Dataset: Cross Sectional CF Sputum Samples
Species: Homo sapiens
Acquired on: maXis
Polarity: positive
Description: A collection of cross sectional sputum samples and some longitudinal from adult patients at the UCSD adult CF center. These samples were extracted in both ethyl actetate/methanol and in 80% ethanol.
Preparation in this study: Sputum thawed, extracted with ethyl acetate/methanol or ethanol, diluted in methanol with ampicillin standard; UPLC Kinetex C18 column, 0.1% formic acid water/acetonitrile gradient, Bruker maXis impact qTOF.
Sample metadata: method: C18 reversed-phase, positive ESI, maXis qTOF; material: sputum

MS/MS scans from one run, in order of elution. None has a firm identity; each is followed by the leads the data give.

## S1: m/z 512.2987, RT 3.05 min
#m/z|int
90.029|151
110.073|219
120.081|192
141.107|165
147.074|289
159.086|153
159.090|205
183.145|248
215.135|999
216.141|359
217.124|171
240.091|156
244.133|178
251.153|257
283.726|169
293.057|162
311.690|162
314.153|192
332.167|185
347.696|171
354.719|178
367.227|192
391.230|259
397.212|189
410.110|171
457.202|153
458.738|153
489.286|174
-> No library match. Formula: undetermined. Small ions: 120.081 C8H10N+. Commonly read as 120.081 (phenylalanine immonium), though other structures fit.

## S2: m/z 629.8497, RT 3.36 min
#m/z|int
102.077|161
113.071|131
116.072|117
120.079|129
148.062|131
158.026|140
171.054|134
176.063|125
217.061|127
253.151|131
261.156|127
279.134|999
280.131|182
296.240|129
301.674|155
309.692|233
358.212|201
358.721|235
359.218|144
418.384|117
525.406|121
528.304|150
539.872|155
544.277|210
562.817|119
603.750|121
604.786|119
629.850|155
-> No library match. Formula: undetermined. Small ions: 116.072 C5H10NO2+, 113.071 C5H9N2O+.

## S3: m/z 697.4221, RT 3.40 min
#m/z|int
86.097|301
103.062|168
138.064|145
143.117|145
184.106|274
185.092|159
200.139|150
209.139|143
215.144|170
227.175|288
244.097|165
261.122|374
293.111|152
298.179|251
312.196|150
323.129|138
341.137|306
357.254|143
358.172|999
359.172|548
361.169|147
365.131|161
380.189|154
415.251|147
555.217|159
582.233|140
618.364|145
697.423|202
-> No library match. Formula: undetermined. Small ions: 86.097 C5H12N+. Commonly read as 86.097 (leucine or isoleucine immonium), though other structures fit.

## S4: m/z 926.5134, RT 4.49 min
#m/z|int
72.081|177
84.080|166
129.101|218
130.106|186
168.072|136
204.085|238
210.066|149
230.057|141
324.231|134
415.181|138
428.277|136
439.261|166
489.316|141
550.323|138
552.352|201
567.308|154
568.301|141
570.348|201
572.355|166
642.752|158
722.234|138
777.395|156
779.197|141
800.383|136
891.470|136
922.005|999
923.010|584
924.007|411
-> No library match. Formula: undetermined. Small ions: 84.080 C5H10N+, 72.081 C4H10N+. Commonly read as 84.080 (lysine or pipecolate immonium), though other structures fit.

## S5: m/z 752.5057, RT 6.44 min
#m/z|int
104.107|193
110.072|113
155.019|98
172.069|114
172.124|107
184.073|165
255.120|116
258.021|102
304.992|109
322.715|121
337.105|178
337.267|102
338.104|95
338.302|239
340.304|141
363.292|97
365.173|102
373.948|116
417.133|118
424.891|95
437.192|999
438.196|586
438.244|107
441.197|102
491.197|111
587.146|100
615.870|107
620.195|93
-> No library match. Formula: undetermined. Small ions: 104.107 C5H14NO+. Commonly read as 104.107 (choline), though other structures fit.

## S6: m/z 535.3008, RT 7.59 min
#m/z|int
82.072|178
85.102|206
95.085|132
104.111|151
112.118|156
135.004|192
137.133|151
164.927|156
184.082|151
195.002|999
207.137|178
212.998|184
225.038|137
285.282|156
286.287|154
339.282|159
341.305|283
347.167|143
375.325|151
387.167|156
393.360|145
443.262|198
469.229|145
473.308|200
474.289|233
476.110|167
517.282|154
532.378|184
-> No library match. Formula: undetermined. Small ions: 137.133 C10H17+, 95.085 C7H11+, 85.102 C6H13+.

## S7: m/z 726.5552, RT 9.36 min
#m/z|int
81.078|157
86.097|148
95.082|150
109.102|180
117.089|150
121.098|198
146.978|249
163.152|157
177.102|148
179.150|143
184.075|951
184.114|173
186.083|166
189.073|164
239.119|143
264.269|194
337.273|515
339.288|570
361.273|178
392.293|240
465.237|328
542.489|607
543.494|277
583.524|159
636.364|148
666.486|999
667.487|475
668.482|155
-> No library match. Formula: undetermined. Small ions: 109.102 C8H13+, 86.097 C5H12N+.

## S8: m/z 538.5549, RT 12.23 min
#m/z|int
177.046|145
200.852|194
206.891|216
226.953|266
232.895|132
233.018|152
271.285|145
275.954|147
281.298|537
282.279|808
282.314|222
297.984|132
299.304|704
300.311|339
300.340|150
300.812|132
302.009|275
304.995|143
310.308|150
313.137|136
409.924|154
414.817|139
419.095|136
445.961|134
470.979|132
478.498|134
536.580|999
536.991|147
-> Tentative composition C35H72NO2+. Much of the strong signal is not assigned to this ion.
